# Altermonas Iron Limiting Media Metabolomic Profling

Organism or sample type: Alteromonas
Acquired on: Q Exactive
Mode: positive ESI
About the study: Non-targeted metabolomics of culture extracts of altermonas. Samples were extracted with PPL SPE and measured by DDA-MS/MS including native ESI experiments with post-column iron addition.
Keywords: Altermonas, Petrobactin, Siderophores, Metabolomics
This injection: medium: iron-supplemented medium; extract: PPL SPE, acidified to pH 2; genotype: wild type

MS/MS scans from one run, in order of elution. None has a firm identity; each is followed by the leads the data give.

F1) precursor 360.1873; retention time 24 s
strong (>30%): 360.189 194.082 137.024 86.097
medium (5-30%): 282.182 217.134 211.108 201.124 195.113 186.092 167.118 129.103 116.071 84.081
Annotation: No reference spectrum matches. Formula: undetermined. Low-mass fragments fit 129.103 C6H13N2O+, 116.071 C5H10NO2+, 86.097 C5H12N+, 84.081 C5H10N+.

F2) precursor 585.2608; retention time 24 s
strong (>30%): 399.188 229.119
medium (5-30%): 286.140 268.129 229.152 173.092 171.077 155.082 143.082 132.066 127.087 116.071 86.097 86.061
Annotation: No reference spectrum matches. Formula candidates: C22H41N4O14+ (score 0.13, explains 96%). Low-mass fragments fit 173.092 C7H13N2O3+, 171.077 C7H11N2O3+, 155.082 C7H11N2O2+, 143.082 C6H11N2O2+, 132.066 C5H10NO3+, 127.087 C6H11N2O+, 116.071 C5H10NO2+, 86.097 C5H12N+, 86.061 C4H8NO+.

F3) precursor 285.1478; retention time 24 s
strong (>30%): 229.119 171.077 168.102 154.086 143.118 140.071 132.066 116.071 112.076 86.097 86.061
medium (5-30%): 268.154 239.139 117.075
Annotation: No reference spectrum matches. Formula candidates: C10H25N2O5S+ (score 0.76, explains 80%). If right, neutral C10H24N2O5S, [M+H]+. Assuming C10H25N2O5S+: fragments: 171.077 C7H11N2O3+, 168.102 C9H14NO2+, 154.086 C8H12NO2+, 143.118 C7H15N2O+, 140.071 C7H10NO2+, 132.066 C5H10NO3+, 116.071 C5H10NO2+, 112.076 C6H10NO+, 86.097 C5H12N+, 86.061 C4H8NO+.
